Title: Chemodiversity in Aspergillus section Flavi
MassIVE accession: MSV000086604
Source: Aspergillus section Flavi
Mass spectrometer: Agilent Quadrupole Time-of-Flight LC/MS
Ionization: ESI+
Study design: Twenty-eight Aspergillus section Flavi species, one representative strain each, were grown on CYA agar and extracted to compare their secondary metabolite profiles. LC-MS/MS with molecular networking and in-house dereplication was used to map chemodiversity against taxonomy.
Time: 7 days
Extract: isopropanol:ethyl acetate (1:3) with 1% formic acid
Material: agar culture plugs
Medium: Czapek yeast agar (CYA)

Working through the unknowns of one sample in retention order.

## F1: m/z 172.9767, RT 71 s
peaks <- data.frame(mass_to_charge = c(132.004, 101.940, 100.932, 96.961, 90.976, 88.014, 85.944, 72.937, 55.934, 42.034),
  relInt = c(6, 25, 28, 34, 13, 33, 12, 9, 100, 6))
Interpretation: Reads as inorganic or metal-containing ion. (p = 0.80)

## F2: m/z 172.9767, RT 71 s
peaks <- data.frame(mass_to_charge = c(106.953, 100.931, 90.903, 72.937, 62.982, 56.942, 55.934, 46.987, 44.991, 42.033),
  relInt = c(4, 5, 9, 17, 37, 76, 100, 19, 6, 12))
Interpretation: Reads as inorganic or metal-containing ion. (p = 0.80)

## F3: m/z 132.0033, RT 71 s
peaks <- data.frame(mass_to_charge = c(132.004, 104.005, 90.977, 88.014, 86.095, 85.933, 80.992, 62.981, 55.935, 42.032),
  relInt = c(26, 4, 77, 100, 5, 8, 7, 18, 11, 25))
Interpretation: Reads as inorganic or metal-containing ion. This scan alone may not settle the call. (p = 0.78)

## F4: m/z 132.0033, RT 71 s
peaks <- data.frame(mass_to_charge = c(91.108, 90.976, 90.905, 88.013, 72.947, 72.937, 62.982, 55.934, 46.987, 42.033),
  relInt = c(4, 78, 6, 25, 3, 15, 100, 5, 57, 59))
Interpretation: Reads as inorganic or metal-containing ion. (p = 0.80)

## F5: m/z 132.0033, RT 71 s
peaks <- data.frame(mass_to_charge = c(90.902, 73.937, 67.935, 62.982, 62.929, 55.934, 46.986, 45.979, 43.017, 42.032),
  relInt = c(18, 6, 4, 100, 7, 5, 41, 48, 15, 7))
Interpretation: Reads as inorganic or metal-containing ion. (p = 0.80)

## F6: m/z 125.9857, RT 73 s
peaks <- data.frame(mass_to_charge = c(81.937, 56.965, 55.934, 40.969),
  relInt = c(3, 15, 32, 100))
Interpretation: Reads as inorganic or metal-containing ion. (p = 0.80)

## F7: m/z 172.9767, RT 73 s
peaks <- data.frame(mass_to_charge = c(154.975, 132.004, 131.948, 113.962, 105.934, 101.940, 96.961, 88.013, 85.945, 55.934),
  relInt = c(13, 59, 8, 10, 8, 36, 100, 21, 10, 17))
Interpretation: Reads as inorganic or metal-containing ion. (p = 0.80)

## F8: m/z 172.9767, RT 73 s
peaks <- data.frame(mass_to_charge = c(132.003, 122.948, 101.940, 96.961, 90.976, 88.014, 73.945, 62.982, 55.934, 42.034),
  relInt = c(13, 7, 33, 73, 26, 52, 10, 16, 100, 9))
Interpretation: Reads as inorganic or metal-containing ion. (p = 0.80)

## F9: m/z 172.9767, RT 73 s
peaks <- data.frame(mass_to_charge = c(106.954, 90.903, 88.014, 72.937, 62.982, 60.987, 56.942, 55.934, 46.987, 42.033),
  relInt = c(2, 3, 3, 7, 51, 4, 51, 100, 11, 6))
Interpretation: Reads as inorganic or metal-containing ion. (p = 0.80)

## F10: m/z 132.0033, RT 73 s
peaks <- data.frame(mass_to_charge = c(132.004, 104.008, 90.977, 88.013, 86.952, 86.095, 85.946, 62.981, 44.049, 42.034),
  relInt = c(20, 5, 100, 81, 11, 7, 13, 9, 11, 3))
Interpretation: Reads as inorganic or metal-containing ion. This scan alone may not settle the call. (p = 0.78)

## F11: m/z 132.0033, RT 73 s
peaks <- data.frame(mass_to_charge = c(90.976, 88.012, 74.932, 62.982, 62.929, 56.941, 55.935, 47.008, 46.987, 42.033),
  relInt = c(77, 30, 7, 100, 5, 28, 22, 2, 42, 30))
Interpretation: Reads as inorganic or metal-containing ion. (p = 0.80)

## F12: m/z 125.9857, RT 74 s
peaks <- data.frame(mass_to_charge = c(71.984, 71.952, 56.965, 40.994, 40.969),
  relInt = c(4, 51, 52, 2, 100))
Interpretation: Reads as inorganic or metal-containing ion. (p = 0.65)

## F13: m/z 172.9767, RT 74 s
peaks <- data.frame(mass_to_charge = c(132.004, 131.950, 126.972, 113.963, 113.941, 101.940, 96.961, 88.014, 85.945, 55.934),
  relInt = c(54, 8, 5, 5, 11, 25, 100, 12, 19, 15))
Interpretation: Reads as inorganic or metal-containing ion. (p = 0.80)

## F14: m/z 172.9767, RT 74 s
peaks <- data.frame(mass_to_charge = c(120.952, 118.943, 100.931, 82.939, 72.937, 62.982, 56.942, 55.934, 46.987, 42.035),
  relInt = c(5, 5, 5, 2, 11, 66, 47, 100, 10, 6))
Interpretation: Reads as inorganic or metal-containing ion. (p = 0.80)

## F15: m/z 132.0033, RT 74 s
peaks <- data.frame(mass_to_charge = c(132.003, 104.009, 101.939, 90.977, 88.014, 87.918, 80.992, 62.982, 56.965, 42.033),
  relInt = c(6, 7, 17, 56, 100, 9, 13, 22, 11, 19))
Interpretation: Reads as inorganic or metal-containing ion. This scan alone may not settle the call. (p = 0.78)

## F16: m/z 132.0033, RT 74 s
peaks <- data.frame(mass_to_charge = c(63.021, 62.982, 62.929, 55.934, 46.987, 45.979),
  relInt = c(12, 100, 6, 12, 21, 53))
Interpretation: Reads as inorganic or metal-containing ion. (p = 0.80)

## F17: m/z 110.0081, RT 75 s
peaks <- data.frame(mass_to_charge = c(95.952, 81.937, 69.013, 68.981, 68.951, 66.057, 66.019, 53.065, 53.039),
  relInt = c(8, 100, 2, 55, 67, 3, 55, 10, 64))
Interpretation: Reads as inorganic or metal-containing ion. (p = 0.80)

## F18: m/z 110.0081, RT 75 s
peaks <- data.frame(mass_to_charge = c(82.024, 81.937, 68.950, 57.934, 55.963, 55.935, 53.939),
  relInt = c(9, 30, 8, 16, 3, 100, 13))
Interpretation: Reads as inorganic or metal-containing ion. (p = 0.80)

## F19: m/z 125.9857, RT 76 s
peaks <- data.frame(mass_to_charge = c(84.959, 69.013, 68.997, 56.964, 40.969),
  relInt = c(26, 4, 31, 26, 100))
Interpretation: Reads as inorganic or metal-containing ion. (p = 0.65)

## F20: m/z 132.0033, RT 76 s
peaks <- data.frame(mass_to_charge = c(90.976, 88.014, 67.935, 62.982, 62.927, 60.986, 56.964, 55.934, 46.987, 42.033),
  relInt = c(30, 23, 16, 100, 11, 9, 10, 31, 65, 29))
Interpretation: Reads as inorganic or metal-containing ion. (p = 0.80)

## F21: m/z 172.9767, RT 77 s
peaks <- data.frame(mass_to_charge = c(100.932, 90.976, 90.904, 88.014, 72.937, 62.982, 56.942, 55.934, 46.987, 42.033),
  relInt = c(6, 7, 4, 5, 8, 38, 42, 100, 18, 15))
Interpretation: Reads as inorganic or metal-containing ion. (p = 0.80)

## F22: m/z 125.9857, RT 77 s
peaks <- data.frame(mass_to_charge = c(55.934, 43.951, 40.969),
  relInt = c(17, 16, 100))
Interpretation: Reads as inorganic or metal-containing ion. (p = 0.80)

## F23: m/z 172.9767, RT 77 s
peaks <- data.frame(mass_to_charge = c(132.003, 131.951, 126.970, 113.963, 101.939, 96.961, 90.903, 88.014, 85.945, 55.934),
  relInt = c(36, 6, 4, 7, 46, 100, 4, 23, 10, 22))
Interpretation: Reads as inorganic or metal-containing ion. (p = 0.80)

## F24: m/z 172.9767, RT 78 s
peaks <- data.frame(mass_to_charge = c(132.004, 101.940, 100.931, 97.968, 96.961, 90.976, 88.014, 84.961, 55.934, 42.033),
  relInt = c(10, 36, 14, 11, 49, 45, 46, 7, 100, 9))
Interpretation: Reads as inorganic or metal-containing ion. (p = 0.80)

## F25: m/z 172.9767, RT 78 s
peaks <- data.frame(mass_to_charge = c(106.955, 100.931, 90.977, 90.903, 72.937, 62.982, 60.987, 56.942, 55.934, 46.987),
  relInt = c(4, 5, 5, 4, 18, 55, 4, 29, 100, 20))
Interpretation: Reads as inorganic or metal-containing ion. (p = 0.80)

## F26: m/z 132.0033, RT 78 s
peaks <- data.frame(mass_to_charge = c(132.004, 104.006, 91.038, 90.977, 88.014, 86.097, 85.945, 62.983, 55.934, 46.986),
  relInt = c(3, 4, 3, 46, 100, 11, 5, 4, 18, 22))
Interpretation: Reads as inorganic or metal-containing ion. This scan alone may not settle the call. (p = 0.78)

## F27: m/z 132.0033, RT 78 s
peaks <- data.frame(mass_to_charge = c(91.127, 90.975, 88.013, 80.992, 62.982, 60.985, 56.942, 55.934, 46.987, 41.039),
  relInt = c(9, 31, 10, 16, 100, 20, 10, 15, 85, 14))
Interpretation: Reads as inorganic or metal-containing ion. (p = 0.80)

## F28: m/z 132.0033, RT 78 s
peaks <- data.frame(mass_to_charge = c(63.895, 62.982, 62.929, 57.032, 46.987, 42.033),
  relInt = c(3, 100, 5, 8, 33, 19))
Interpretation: Reads as inorganic or metal-containing ion. (p = 0.80)

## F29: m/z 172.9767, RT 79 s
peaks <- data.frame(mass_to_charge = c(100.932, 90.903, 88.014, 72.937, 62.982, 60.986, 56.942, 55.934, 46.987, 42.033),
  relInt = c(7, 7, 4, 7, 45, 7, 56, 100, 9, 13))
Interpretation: Reads as inorganic or metal-containing ion. (p = 0.80)

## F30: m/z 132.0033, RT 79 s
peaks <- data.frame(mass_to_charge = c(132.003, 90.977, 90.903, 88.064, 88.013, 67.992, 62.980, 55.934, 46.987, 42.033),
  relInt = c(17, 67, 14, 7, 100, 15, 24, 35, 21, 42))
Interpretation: Reads as inorganic or metal-containing ion. This scan alone may not settle the call. (p = 0.78)
